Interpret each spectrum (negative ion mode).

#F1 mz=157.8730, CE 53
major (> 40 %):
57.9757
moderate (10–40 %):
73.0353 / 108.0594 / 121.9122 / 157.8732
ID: Reads as inorganic or metal-containing ion. tR 21.6 min.

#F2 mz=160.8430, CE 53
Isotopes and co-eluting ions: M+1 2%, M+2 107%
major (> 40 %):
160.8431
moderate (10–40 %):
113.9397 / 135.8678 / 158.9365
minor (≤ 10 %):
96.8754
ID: Reads as inorganic or metal-containing ion. tR 21.7 min.

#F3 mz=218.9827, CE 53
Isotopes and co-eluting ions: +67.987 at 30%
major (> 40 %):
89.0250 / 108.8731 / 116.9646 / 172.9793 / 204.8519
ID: Reads as inorganic or metal-containing ion. tR 21.5 min.

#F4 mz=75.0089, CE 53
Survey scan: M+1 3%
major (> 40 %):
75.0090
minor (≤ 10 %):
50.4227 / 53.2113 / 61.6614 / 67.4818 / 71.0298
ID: Ion formula C2H3O3-; adduct and structure open. This scan alone may not settle the call. tR 22.0 min.

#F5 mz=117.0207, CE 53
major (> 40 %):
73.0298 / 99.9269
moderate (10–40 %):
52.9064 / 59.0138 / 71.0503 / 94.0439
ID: Formula: undetermined. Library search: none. The spectrum may be mixed. tR 22.0 min.

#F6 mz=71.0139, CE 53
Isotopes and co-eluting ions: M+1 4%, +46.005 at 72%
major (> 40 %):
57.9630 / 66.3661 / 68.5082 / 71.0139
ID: Ion formula probably C3H3O2-. Another ion of the same compound would help confirm this. Much of the strong signal is not assigned to this ion. tR 21.6 min.

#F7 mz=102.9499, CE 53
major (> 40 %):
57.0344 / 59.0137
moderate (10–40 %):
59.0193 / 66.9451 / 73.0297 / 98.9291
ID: Formula: undetermined. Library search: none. The spectrum may be mixed. tR 21.9 min.

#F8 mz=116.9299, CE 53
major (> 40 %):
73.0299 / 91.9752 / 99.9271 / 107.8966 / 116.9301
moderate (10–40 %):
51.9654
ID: Reads as inorganic or metal-containing ion. The spectrum may be mixed. tR 21.8 min.

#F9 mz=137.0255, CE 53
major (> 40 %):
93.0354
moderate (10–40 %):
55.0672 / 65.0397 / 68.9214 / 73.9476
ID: Losses from the precursor: CO2 to 93.0354. Formula: undetermined. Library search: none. The spectrum may be mixed. tR 22.0 min.

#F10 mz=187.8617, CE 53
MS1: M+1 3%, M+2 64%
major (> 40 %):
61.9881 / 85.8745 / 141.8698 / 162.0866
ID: Reads as inorganic or metal-containing ion. tR 21.9 min.

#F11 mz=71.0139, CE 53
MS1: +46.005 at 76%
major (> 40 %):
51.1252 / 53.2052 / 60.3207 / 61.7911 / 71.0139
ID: Ion formula probably C3H3O2-. Another ion of the same compound would help confirm this. Much of the strong signal is not assigned to this ion. tR 22.0 min.

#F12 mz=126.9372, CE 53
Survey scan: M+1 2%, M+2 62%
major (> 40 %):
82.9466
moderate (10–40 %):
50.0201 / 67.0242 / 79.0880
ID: Reads as inorganic or metal-containing ion. This scan alone may not settle the call. tR 22.0 min.

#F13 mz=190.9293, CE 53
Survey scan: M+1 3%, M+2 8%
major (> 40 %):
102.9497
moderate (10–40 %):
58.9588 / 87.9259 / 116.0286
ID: Reads as inorganic or metal-containing ion. This scan alone may not settle the call. tR 21.7 min.

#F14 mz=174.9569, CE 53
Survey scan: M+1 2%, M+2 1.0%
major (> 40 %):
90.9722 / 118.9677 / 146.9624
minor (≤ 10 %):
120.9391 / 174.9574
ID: Probably not a sample metabolite as such: calcium adduct ion, CaC3H3O6-. tR 21.8 min.

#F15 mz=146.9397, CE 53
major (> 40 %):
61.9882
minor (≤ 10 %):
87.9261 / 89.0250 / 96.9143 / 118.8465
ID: Reads as inorganic or metal-containing ion. This scan alone may not settle the call. The spectrum may be mixed. tR 21.6 min.

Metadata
Organism or sample type: Rattus norvegicus
Acquired on: Thermo Q Exactive Orbitrap
Time: 3 weeks treatment
Dose: 15 mg/kg/day
Health: control (group housed)
Treatment: fluoxetine
Material: serum
Sample: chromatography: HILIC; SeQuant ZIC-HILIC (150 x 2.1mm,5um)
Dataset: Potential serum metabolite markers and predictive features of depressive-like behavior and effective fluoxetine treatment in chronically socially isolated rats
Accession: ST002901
